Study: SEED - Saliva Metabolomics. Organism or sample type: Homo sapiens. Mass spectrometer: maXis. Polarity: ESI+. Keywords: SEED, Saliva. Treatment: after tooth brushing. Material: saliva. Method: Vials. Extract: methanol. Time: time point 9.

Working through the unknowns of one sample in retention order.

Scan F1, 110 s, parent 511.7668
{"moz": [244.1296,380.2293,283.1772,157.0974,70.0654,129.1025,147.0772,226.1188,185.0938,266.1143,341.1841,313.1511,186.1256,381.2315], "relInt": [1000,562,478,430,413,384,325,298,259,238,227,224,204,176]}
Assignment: Fragments with one fitting formula: 70.0654 C4H8N+.

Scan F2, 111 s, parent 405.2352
{"moz": [159.1133,86.0965,213.1239,187.1087,219.1349,244.1298,129.1030,70.0659,310.1766,160.1167,126.0553,98.0601,195.1149,114.0907], "relInt": [1000,325,208,163,125,99,94,93,88,86,85,61,61,57], "assignment": ["C7H15N2O2+","C5H12N+","C10H17N2O3+","C8H15N2O3+","C9H19N2O4+","C10H18N3O4+","C6H13N2O+","C4H8N+","C15H24N3O4+ (loss of C2H9NO3)","","C6H8NO2+","C5H8NO+","C10H15N2O2+","C6H12NO+"]}
Assignment: Best ion formula, uncertain: C17H33N4O7+.

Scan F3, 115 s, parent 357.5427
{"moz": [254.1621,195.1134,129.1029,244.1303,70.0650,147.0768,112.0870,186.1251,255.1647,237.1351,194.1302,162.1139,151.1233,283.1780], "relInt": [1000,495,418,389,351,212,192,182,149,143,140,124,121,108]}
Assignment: Fragments with one fitting formula: 70.0650 C4H8N+.

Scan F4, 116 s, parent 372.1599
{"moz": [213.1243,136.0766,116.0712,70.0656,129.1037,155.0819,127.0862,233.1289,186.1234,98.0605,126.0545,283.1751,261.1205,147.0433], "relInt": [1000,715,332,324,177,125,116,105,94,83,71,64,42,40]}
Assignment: Fragments with one fitting formula: 116.0712 C5H10NO2+, 70.0656 C4H8N+. Formula candidates: C16H26N3O5S+ (100% of fragment height).

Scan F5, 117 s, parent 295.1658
{"moz": [136.0756,86.0966,165.0551,123.0446,182.0819,110.0718,147.0443,70.0663,119.0494,116.0713,166.0619,129.1027,195.1127,197.1041], "relInt": [1000,763,449,245,225,212,184,182,161,98,85,83,75,73], "assignment": ["C8H10NO+","C5H12N+","C9H9O3+","C7H7O2+","C9H12NO3+","","C9H7O2+","C4H8N+","C8H7O+","C5H10NO2+","","C6H13N2O+","C10H15N2O2+",""]}
Assignment: [M+H]+ of C15H22N2O4; a weak lead is H-Leu-Tyr-OH, CC(C)CC(N)C(=O)NC(Cc1ccc(O)cc1)C(=O)O or something close to it. Class: Carboxylic acids and derivatives.
Ranked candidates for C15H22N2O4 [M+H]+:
- H-Leu-Tyr-OH, CC(C)CC(N)C(=O)NC(Cc1ccc(O)cc1)C(=O)O: 0.55
- Ile-Tyr, CCC(C)C(N)C(=O)NC(Cc1ccc(O)cc1)C(=O)O: 0.09
- other: 0.36

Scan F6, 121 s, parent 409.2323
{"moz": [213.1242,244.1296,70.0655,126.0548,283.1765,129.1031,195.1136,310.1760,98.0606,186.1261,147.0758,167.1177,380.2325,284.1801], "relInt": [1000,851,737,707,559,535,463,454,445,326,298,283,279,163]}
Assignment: Fragments with one fitting formula: 70.0655 C4H8N+.

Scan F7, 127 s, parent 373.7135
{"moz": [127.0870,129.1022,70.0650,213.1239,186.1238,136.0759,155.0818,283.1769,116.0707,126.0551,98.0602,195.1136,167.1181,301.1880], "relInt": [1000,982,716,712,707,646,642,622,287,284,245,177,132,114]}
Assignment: Fragments with one fitting formula: 116.0707 C5H10NO2+, 70.0650 C4H8N+.

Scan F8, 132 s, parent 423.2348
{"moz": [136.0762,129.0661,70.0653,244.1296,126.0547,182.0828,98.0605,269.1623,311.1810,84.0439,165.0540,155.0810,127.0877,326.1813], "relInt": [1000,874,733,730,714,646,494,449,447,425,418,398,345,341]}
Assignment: Fragments with one fitting formula: 70.0653 C4H8N+. Formula candidates: C18H35N2O9+ (96% of fragment height).

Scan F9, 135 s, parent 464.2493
{"moz": [155.0816,213.1234,127.0867,310.1759,252.1337,244.1304,195.1132,70.0649,126.0543,156.0842,349.1853,311.1792,214.1266,116.0705], "relInt": [1000,639,617,441,245,144,114,110,104,101,85,67,59,55], "assignment": ["","C10H17N2O3+","C6H11N2O+","","","C10H18N3O4+","C10H15N2O2+","C4H8N+","C6H8NO2+","","C17H25N4O4+","","","C5H10NO2+"]}
Assignment: [M+H]+ of C22H33N5O6; probably NCC(=O)N1CCCC1C(=O)N1CCCC1C(=O)N1CCCC1C(=O)N1CCCC1C(=O)O or a near isomer. Class: Polypeptides.
Ranked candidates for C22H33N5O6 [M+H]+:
- NCC(=O)N1CCCC1C(=O)N1CCCC1C(=O)N1CCCC1C(=O)N1CCCC1C(=O)O: 0.73
- other: 0.27

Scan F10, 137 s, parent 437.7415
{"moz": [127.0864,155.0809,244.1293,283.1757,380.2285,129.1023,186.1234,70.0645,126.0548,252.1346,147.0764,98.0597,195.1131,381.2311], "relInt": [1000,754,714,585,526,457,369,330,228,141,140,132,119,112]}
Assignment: Fragments with one fitting formula: 70.0645 C4H8N+.

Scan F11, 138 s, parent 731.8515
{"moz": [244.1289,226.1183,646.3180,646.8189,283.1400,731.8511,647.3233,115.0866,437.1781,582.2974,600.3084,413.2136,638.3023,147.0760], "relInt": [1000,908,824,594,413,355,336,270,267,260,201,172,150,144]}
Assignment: Fragments with one fitting formula: 115.0866 C5H11N2O+.

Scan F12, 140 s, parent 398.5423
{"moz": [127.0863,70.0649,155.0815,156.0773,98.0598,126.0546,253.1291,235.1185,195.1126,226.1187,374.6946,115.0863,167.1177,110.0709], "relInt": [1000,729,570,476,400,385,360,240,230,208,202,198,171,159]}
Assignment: Fragments with one fitting formula: 115.0863 C5H11N2O+, 70.0649 C4H8N+.

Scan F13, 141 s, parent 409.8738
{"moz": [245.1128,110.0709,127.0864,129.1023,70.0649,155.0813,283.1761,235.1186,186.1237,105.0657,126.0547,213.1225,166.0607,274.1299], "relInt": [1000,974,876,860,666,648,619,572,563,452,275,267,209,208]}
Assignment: Fragments with one fitting formula: 70.0649 C4H8N+.

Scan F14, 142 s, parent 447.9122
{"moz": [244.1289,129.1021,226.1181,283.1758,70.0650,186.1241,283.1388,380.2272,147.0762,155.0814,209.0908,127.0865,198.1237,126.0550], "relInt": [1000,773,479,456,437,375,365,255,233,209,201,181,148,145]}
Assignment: Fragments with one fitting formula: 70.0650 C4H8N+.

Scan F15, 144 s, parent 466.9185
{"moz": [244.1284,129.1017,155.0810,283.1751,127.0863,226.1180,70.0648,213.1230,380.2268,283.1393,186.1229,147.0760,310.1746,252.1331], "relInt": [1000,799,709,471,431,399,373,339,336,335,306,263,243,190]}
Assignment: Fragments with one fitting formula: 70.0648 C4H8N+.

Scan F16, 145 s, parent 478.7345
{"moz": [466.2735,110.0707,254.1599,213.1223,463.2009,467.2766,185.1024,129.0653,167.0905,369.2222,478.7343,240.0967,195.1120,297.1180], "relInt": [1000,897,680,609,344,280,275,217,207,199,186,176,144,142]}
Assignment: Unassigned.

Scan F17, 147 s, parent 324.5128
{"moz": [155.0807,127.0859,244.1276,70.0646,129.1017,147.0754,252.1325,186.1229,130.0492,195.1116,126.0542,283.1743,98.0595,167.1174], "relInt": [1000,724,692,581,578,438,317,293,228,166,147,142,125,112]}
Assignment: Fragments with one fitting formula: 70.0646 C4H8N+.

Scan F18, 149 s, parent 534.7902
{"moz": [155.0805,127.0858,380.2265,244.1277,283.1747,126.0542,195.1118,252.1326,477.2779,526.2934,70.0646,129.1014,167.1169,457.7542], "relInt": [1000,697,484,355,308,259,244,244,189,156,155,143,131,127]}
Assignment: Fragments with one fitting formula: 70.0646 C4H8N+.

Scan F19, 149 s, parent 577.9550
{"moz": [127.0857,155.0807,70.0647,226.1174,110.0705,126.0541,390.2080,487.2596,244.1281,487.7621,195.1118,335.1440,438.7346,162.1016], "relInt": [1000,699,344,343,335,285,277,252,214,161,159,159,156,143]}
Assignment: Fragments with one fitting formula: 70.0647 C4H8N+.

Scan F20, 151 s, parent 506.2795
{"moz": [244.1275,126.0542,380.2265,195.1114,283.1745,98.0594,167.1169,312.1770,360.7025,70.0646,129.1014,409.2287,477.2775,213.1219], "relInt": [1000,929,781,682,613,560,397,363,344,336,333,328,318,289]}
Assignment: Fragments with one fitting formula: 70.0646 C4H8N+.

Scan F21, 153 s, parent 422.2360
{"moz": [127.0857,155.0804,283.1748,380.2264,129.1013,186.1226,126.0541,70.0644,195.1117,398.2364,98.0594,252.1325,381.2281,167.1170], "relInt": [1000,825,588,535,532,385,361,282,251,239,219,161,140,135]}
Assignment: Losses from the precursor: C2H2O to 380.2264. Fragments with one fitting formula: 70.0644 C4H8N+.

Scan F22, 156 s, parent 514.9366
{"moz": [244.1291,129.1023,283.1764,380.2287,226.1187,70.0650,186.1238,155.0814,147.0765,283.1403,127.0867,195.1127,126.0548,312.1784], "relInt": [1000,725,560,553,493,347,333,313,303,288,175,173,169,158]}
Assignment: Fragments with one fitting formula: 70.0650 C4H8N+.

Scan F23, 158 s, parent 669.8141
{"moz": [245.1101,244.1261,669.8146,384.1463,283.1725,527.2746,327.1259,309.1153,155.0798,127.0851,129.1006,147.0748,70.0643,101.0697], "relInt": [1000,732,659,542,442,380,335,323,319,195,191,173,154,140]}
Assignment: Fragments with one fitting formula: 101.0697 C4H9N2O+, 70.0643 C4H8N+.

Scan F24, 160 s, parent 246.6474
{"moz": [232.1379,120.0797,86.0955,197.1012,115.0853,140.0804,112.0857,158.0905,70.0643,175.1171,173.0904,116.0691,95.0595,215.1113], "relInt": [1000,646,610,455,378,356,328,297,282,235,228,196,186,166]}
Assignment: No confident match or formula.

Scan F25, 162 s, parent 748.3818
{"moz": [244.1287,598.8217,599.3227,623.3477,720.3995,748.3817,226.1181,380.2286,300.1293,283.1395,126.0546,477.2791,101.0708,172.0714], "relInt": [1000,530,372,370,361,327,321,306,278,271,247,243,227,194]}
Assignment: Fragments with one fitting formula: 101.0708 C4H9N2O+.

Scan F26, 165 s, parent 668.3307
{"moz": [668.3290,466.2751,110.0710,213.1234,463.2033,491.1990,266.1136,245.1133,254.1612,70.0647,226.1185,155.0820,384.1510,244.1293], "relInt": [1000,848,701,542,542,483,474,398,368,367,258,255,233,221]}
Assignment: Fragments with one fitting formula: 70.0647 C4H8N+.

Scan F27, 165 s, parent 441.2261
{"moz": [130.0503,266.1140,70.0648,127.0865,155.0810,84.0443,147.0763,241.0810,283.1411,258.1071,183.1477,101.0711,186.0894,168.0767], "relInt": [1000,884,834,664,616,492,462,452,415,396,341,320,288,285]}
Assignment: Fragments with one fitting formula: 101.0711 C4H9N2O+, 70.0648 C4H8N+.

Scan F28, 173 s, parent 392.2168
{"moz": [136.0755,116.0705,120.0806,249.1231,249.1593,159.0914,86.0964,231.1121,130.0649,137.0789,186.0913,204.1026,70.0655,156.0816], "relInt": [1000,512,351,185,164,142,137,131,111,98,80,66,64,57], "assignment": ["C8H10NO+","C5H10NO2+","C8H10N+","C13H17N2O3+","C14H21N2O2+","C10H11N2+","C5H12N+","C13H15N2O2+","C9H8N+","","C12H12NO+","C12H14NO2+","C4H8N+","C11H10N+"]}
Assignment: [M+H]+ of C20H29N3O5; a weak lead is Tyr-Ile-Pro, CCC(C)C(NC(=O)C(N)Cc1ccc(O)cc1)C(=O)N1CCCC1C(=O)O or something close to it. Class: Carboxylic acids and derivatives.
Ranked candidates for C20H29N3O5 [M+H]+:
- Tyr-Ile-Pro, CCC(C)C(NC(=O)C(N)Cc1ccc(O)cc1)C(=O)N1CCCC1C(=O)O: 0.15
- Leu-Tyr-Pro, CC(C)CC(N)C(=O)NC(Cc1ccc(O)cc1)C(=O)N1CCCC1C(=O)O: 0.12
- Tyr-Leu-Pro, CC(C)CC(NC(=O)C(N)Cc1ccc(O)cc1)C(=O)N1CCCC1C(=O)O: 0.08
- Ile-Tyr-Pro, CCC(C)C(N)C(=O)NC(Cc1ccc(O)cc1)C(=O)N1CCCC1C(=O)O: 0.04
- other: 0.61

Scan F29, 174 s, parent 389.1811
{"moz": [159.0915,130.0650,116.0705,156.0807,170.0599,203.1024,132.0808,120.0807,257.0919,201.1022,136.0754,183.0914,229.0974,174.0911], "relInt": [1000,831,705,444,286,281,249,213,179,149,146,132,129,126], "assignment": ["C10H11N2+","C9H8N+","C5H10NO2+","C11H10N+","C11H8NO+","C8H15N2O4+","C9H10N+","C8H10N+","","C12H13N2O+","C8H10NO+","C12H11N2+","C13H13N2O2+","C11H12NO+"]}
Assignment: [M+H]+ of C19H24N4O5; probably NC(Cc1c[nH]c2ccccc12)C(=O)NC(CO)C(=O)N1CCCC1C(=O)O or a near isomer. Class: Carboxylic acids and derivatives.
Ranked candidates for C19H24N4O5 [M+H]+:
- NC(Cc1c[nH]c2ccccc12)C(=O)NC(CO)C(=O)N1CCCC1C(=O)O: 0.78
- other: 0.22
